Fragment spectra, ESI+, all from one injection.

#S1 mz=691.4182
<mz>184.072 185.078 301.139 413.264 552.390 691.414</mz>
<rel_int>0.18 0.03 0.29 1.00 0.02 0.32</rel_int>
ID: C40H60NaO8+; most likely C40H60O8 as [M+Na]+. No structure assigned. Confidence 0.75. Retention 5.1 min.
Peaks: 184.072 C9H12O4+• | 413.264 C24H38NaO4+ | 691.414 C40H60NaO8+ (precursor)

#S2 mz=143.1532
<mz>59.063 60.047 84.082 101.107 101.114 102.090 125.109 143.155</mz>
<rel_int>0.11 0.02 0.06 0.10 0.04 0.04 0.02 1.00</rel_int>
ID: Losses from the precursor: C3H6 to 101.107. Small ions: 101.107 C5H13N2+. No confident formula. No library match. Retention 5.1 min.

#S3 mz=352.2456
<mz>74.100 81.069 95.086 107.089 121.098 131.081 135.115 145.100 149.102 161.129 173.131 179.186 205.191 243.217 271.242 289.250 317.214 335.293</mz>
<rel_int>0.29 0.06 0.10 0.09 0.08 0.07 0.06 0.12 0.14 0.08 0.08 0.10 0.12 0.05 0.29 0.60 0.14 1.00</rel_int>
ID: Small ions: 131.081 C5H11N2O2+, 95.086 C7H11+. No confident formula. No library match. Retention 5.1 min.

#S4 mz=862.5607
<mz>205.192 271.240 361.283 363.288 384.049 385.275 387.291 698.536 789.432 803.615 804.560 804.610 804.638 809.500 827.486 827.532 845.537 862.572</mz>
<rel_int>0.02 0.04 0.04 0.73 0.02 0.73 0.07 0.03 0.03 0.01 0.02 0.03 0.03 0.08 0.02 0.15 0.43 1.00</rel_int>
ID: Ion formula probably C48H81NO10P+. Retention 5.1 min.
Peaks: 363.288 C23H39O3+ | 385.275 C25H37O3+ | 845.537 C48H78O10P+ loss of NH3

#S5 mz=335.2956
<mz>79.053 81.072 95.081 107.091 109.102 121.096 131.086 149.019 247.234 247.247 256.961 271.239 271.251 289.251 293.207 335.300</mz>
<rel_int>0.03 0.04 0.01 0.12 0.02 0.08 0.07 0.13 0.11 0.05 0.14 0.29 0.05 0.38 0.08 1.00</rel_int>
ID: Small ions: 131.086 C10H11+, 121.096 C4H13N2O2+, 79.053 C6H7+. No confident formula. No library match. Retention 5.1 min.

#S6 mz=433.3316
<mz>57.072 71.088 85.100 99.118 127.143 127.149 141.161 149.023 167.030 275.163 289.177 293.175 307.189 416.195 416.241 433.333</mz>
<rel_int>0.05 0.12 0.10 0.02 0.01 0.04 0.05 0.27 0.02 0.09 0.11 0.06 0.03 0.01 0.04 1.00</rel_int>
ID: C27H45O4+; most likely C27H44O4 as [M+H]+. No structure assigned. Class: Benzene and substituted derivatives. This scan alone may not settle the call. Confidence 0.92. Retention 5.1 min.
Peaks: 127.149 C9H19+ | 149.023 C8H5O3+ | 275.163 C17H23O3+ loss of C10H22O | 293.175 C17H25O4+ loss of C10H20 | 307.189 C18H27O4+ loss of C9H18 | 433.333 C27H45O4+ (precursor)
Chance of each structure for C27H44O4 [M+H]+: 13% 2-O-decyl 1-O-nonyl benzene-1,2-dicarboxylate, CCCCCCCCCCOC(=O)c1ccccc1C(=O)OCCCCCCCCC | 87% none of these

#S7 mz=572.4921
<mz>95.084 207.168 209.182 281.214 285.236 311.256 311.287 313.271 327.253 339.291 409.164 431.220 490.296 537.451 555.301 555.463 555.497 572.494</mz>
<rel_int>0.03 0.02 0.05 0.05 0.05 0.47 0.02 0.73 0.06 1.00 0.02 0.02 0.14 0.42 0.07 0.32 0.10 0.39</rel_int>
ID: Ion formula probably C33H66NO6+. Retention 5.2 min.
Peaks: 327.253 C19H35O4+ | 339.291 C21H39O3+ | 537.451 C33H61O5+ loss of H2O + NH3 | 555.463 C33H63O6+ loss of NH3 | 572.494 C33H66NO6+ (precursor)

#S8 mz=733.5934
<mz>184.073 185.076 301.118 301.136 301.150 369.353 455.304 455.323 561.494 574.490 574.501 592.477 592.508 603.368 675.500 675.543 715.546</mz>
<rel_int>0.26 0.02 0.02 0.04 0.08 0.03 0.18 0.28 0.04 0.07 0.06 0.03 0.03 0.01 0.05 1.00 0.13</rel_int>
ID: Tentative formulas, best first: C40H81N2O9+ (score 0.21, explains 78%). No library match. Retention 5.2 min.

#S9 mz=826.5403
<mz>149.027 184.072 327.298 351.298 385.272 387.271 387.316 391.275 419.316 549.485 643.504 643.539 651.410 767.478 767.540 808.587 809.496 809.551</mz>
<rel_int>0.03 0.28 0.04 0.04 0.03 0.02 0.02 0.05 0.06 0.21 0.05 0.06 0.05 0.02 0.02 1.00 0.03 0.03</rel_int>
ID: Ion formula probably C48H77NO8P+. This spectrum alone may not be enough to confirm it. Retention 5.2 min.

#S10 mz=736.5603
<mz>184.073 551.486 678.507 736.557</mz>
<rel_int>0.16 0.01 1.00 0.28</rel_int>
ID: Ion formula probably C44H71N7NaO+. This scan alone may not settle the call. Confidence 0.78. Retention 5.2 min.
Peaks: 184.073 C10H11NNaO+ | 678.507 C42H65N5NaO+ loss of C2H6N2 | 736.557 C44H71N7NaO+ (precursor)

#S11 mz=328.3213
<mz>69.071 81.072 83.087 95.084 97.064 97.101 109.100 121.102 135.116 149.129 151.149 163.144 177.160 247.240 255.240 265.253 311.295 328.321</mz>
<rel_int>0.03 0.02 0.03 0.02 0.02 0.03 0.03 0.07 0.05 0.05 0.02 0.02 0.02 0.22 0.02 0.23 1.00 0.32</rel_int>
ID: The ion is C20H42NO2+. This scan alone may not settle the call. Confidence 0.94. Retention 5.3 min.
Peaks: 121.102 C9H13+ | 135.116 C10H15+ loss of C10H27NO2 | 265.253 C18H33O+ loss of C2H9NO | 311.295 C20H39O2+ loss of NH3 | 328.321 C20H42NO2+ (precursor)

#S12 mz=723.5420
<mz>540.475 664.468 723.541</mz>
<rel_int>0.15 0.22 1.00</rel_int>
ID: A weak lead: SM 34:2;O2, C39H77N2O6P, [M+Na]+. Confidence 0.56. Retention 5.3 min.
Peaks: 664.468 C36H68NNaO6P+ loss of C3H9N | 723.541 C39H77N2NaO6P+ (precursor)

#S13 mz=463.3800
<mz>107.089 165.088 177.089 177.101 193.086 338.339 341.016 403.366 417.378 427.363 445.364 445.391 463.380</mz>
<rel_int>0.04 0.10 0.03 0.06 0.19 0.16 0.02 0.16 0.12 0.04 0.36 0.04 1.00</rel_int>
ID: The ion is C29H51O4+. This scan alone may not settle the call. Retention 5.4 min.

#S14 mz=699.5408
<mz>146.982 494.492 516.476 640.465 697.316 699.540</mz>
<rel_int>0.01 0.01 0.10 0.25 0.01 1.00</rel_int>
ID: C37H77N2NaO6P+; most likely C37H77N2O6P as [M+Na]+. No structure assigned. Confidence 0.96. Retention 5.4 min.
Peaks: 640.465 C34H68NNaO6P+ loss of C3H9N | 699.540 C37H77N2NaO6P+ (precursor)

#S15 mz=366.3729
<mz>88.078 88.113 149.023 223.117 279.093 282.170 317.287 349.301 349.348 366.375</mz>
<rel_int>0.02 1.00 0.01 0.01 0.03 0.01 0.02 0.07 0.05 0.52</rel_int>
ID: [M+H]+ of C24H47NO; a weak lead is N-pentylnonadec-9-enamide, CCCCCCCCCC=CCCCCCCCC(=O)NCCCCC or something close to it. Confidence 0.51. Retention 5.4 min.
Peaks: 88.113 C5H14N+ | 349.348 C24H45O+ loss of NH3 | 366.375 C24H48NO+ (precursor)
Chance of each structure for C24H47NO [M+H]+: 16% N-pentylnonadec-9-enamide, CCCCCCCCCC=CCCCCCCCC(=O)NCCCCC | 84% none of these

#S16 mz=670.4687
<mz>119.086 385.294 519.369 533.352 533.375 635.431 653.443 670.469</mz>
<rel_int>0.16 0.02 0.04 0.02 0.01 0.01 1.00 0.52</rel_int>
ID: C40H64NO7+; most likely C40H60O7 as [M+NH4]+. No structure assigned. Confidence 0.79. Retention 5.4 min.
Peaks: 119.086 C9H11+ | 653.443 C40H61O7+ loss of NH3 | 670.469 C40H64NO7+ (precursor)
Chance of each structure for C40H60O7 [M+NH4]+: 30% CCCCCCCCCCCCCCCCCC(=O)OCC(O)C1OC(c2ccc(C)cc2)OC2COC(c3ccc(C)cc3)OC21 | 3% CCCCCCCCCCCCCCCCCC(=O)OCC(O)C1OC(c2ccc(C)c(C)c2)OC2COC(c3ccccc3)OC21 (in silico) | 3% CCCCCCCCCCCCCCCC(=O)OCC(O)C1OC(c2ccc(CC)cc2)OC2COC(c3ccc(CC)cc3)OC21 (in silico) | 64% none of these

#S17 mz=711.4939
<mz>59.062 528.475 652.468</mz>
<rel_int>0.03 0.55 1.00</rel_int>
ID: Ion formula probably C42H67N2O7+. This ion alone may not settle the call. Confidence 0.82. Retention 5.4 min.
Peaks: 652.468 C41H64O6+•

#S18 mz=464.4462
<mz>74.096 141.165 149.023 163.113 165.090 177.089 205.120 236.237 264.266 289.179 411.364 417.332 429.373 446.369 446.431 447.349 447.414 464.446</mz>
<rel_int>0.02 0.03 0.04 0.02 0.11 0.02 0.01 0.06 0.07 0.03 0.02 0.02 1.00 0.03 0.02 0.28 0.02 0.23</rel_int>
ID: The ion is C30H58NO2+. This ion alone may not settle the call. Much of the strong signal is not assigned to this ion. Retention 5.5 min.

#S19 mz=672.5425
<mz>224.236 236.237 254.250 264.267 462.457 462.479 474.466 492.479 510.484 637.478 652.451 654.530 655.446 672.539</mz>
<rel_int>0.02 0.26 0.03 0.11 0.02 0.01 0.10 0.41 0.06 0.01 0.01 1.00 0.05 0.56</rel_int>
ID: Likely the lipid HexCer 32:1;O2 (C38H73NO8, [M+H]+). Confidence 0.78. Retention 5.5 min.
Peaks: 236.237 C16H30N+ | 264.267 C18H34N+ | 474.466 C32H60NO+ loss of C6H14O7 | 492.479 C32H62NO2+ loss of C6H12O6 | 654.530 C38H72NO7+ loss of H2O | 672.539 C38H74NO8+ (precursor)

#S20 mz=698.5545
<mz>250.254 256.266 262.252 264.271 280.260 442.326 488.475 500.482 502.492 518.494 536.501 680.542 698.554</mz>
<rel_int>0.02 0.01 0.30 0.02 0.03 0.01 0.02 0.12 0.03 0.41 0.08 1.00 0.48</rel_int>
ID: A weak lead: HexCer 34:2;O2, C40H75NO8, [M+H]+. Confidence 0.52. Retention 5.6 min.
Peaks: 262.252 C18H32N+ | 500.482 C34H62NO+ loss of C6H14O7 | 518.494 C34H64NO2+ loss of C6H12O6 | 536.501 C34H66NO3+ loss of C6H10O5 | 680.542 C40H74NO7+ loss of H2O | 698.554 C40H76NO8+ (precursor)

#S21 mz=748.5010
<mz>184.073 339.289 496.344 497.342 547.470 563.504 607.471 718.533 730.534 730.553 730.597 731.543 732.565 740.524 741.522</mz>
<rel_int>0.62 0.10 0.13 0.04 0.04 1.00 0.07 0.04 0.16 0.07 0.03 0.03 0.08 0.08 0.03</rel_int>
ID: Tentative formulas, best first: C42H70NO10+ (score 0.45, explains 57%). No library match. Retention 5.7 min.

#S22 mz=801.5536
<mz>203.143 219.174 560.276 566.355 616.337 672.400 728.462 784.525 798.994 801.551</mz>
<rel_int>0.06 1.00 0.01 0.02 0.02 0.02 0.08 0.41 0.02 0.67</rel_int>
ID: [M+NH4]+ of C48H69N3O6; best candidate, uncertain: Irganox 3114, CC(C)(C)c1cc(Cn2c(=O)n(Cc3cc(C(C)(C)C)c(O)c(C(C)(C)C)c3)c(=O)n(Cc3cc(C(C)(C)C)c(O)c(C(C)(C)C)c3)c2=O)cc(C(C)(C)C)c1O. Class: Benzene and substituted derivatives. Confidence 0.66. Retention 5.7 min.
Peaks: 203.143 C14H19O+ | 219.174 C15H23O+ | 728.462 C44H62N3O6+ loss of C4H11N | 784.525 C48H70N3O6+ loss of NH3 | 801.551 C48H73N4O6+ (precursor)
Chance of each structure for C48H69N3O6 [M+NH4]+: 66% Irganox 3114, CC(C)(C)c1cc(Cn2c(=O)n(Cc3cc(C(C)(C)C)c(O)c(C(C)(C)C)c3)c(=O)n(Cc3cc(C(C)(C)C)c(O)c(C(C)(C)C)c3)c2=O)cc(C(C)(C)C)c1O | 34% none of these

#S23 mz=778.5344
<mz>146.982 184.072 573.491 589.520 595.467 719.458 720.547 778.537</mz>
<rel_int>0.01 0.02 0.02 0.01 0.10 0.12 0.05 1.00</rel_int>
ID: Ion formula probably C44H77NO8P+. Class: Glycerophospholipids. Confidence 0.75. Retention 5.8 min.
Peaks: 184.072 C5H15NO4P+ | 573.491 C40H63NO+• | 589.520 C38H69O4+ loss of C6H8NO4P | 595.467 C32H68O7P+ loss of C12H9NO | 720.547 C43H77O6P+• | 778.537 C44H77NO8P+ (precursor)

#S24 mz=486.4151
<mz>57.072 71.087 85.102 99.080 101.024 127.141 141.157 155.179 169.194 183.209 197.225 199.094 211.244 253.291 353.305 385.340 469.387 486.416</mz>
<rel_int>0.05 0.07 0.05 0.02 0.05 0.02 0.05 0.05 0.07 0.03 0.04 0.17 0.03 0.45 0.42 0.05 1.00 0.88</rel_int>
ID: Losses from the precursor: NH3 to 469.387. Small ions: 155.179 C11H23+. No confident formula. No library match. Retention 5.8 min.

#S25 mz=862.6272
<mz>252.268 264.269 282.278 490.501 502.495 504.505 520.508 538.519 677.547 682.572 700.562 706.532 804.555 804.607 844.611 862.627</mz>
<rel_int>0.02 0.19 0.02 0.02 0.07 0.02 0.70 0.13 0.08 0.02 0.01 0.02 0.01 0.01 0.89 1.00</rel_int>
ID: A weak lead: Hex2Cer 34:1;O2, C46H87NO13, [M+H]+. Confidence 0.67. Retention 5.9 min.
Peaks: 264.269 C18H34N+ | 520.508 C34H66NO2+ | 538.519 C34H68NO3+ | 844.611 C46H86NO12+ loss of H2O | 862.627 C46H88NO13+ (precursor)

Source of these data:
Sample: run type: pooled QC; method: positive mode QTOF
Data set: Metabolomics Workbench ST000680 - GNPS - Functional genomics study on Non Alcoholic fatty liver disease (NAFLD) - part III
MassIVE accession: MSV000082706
